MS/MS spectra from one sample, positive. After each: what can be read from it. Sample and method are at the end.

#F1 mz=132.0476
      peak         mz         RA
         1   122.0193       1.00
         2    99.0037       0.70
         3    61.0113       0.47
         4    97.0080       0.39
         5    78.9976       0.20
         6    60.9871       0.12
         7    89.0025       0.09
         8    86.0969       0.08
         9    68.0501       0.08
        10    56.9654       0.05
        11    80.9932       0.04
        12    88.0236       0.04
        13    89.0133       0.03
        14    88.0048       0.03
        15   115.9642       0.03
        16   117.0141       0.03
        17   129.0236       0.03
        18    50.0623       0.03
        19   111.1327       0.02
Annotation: Best ion formula, uncertain: C5H10NOS+. Some main peaks are unassigned, so the spectrum may be mixed. RT 9.1 min.

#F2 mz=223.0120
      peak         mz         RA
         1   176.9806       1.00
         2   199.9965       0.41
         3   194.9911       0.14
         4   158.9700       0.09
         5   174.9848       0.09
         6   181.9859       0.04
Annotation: Likely metal adduct ion. Estimated probability 0.66. RT 9.2 min.

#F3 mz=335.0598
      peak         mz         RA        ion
         1    81.0340       1.00   C5H5O+
         2    69.0341       0.84   C4H5O+
         3   127.0391       0.75  C6H7O3+
         4   109.0287       0.60  C6H5O2+
         5    85.0290       0.43  C4H5O2+
         6    87.0081       0.40  C3H3O3+
         7    97.0288       0.35  C5H5O2+
         8    99.0444       0.28  C5H7O2+
         9    53.0392       0.25    C4H5+
        10    68.9977       0.22   C3HO2+
        11   218.1859       0.12
        12    67.0549       0.11    C5H7+
        13   129.0182       0.11  C5H5O4+
        14    81.0705       0.11    C6H9+
        15    55.0185       0.10   C3H3O+
        16    79.0547       0.10    C6H7+
        17   213.0395       0.08  C9H9O6+
        18    71.0498       0.08   C4H7O+
        19   231.0505       0.06 C9H11O7+
        20    57.0342       0.06   C3H5O+
        21   295.7944       0.06
        22   105.0183       0.06  C3H5O4+
        23    61.0291       0.06  C2H5O2+
        24   198.1866       0.05
        25   233.2847       0.05
        26   105.0702       0.05    C8H9+
        27   256.7312       0.05
        28    95.0860       0.04   C7H11+
Annotation: Best ion formula, uncertain: C12H15O11+. Estimated probability 0.75. RT 9.0 min.

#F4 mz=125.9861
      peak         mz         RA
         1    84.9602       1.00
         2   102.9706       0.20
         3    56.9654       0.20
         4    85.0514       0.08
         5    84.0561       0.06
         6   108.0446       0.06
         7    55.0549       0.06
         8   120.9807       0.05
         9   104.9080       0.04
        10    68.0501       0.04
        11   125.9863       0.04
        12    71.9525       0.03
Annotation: Reads as calcium adduct ion (CaC3H4NO2+). Estimated probability 0.65. RT 9.2 min.

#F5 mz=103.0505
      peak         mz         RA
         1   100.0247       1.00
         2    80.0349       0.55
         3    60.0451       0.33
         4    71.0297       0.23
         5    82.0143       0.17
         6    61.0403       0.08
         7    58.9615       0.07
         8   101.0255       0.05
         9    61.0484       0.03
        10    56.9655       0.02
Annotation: Losses from the precursor: HNCO to 60.0451. Small ions: 60.0451 C2H6NO+. RT 9.1 min.

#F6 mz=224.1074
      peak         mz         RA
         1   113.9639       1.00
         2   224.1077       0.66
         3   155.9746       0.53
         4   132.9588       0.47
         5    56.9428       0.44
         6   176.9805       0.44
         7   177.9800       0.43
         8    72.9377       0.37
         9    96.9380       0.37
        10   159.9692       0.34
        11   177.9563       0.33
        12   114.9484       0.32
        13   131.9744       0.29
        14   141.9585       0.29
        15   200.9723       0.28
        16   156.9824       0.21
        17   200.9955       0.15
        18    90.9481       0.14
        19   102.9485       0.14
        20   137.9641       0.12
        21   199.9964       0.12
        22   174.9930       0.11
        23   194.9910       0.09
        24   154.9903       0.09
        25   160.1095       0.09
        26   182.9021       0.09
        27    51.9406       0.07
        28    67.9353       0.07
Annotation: Likely inorganic or metal-containing ion. Estimated probability 0.80. RT 9.1 min.

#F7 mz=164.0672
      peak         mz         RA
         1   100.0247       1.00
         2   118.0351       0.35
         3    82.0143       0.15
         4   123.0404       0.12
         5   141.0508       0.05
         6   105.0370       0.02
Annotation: Reads as magnesium adduct ion (MgC6H10N3O+). Estimated probability 0.56. RT 9.0 min.

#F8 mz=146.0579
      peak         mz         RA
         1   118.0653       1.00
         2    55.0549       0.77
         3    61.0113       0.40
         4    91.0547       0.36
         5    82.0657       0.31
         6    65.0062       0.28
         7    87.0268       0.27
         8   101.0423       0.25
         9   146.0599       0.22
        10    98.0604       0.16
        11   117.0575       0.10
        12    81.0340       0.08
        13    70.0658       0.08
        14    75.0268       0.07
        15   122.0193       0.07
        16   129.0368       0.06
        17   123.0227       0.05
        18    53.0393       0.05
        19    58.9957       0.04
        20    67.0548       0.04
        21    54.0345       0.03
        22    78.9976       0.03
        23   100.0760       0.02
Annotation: Small ions: 98.0604 C5H8NO+, 91.0547 C7H7+, 82.0657 C5H8N+, 81.0340 C5H5O+, 70.0658 C4H8N+, 55.0549 C4H7+. RT 9.1 min.

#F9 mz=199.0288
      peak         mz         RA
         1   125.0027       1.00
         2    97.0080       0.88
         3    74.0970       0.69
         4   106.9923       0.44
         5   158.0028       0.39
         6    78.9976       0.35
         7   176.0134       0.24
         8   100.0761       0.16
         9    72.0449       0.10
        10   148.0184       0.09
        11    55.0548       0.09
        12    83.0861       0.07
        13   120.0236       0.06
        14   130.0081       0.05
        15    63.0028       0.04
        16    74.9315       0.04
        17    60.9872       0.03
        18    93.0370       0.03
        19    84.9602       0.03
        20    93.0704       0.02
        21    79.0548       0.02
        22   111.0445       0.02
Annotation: Small ions: 72.0449 C3H6NO+, 55.0548 C4H7+. RT 9.2 min.

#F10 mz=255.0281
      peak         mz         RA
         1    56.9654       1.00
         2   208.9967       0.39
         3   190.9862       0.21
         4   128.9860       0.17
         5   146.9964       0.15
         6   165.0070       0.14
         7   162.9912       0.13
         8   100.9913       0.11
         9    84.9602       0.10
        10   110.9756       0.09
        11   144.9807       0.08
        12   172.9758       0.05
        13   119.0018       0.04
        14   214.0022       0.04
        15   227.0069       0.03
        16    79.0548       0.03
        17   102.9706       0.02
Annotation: Reads as calcium adduct ion (CaC8H11N2O5+). Estimated probability 0.84. RT 9.0 min.

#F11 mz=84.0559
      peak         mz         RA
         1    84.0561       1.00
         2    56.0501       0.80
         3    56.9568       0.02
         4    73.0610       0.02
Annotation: Best ion formula, uncertain: C3H6N3+. This scan alone may not settle the call. RT 9.1 min.

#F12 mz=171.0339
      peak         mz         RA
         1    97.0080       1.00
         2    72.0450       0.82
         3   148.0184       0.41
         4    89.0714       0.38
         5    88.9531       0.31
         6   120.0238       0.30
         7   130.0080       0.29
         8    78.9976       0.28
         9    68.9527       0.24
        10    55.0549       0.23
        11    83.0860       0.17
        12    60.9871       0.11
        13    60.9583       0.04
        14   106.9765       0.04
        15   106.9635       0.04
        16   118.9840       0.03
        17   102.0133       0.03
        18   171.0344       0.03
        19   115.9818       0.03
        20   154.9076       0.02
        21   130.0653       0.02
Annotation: Small ions: 55.0549 C4H7+. RT 9.2 min.

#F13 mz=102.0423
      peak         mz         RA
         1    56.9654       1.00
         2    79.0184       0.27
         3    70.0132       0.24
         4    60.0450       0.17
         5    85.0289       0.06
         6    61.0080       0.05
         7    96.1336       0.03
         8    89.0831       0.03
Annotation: Small ions: 60.0450 C2H6NO+. RT 9.1 min.

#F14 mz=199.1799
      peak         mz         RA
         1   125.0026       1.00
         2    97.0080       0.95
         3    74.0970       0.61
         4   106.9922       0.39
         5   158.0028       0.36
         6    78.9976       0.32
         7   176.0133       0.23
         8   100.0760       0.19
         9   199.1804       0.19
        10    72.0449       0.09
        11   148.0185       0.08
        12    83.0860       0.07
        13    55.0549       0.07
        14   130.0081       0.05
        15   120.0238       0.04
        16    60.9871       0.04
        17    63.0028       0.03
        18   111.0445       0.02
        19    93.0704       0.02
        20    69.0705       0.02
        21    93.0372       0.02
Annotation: Likely formula C11H22N2O ([M+H]+, ion C11H23N2O+). Some main peaks are unassigned, so the spectrum may be mixed. RT 9.1 min.

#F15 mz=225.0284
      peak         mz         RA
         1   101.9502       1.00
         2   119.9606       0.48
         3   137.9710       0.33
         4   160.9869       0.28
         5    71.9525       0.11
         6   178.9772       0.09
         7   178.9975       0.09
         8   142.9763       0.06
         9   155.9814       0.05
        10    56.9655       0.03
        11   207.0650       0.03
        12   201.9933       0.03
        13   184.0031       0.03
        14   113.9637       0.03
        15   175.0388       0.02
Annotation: Likely inorganic or metal-containing ion. Estimated probability 0.80. RT 9.0 min.

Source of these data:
Organism or sample type: Arabidopsis thaliana
MS platform: Q Exactive
Setting: ambient light
Material: leaves
Time: 6 h after wounding
Method: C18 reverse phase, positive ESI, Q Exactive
Extract: methanol-water (1:1)
Genotype: sulfotransferase 2a mutant
Treatment: wounding
Title: Athaliana WT mutant 0-6h positive mode
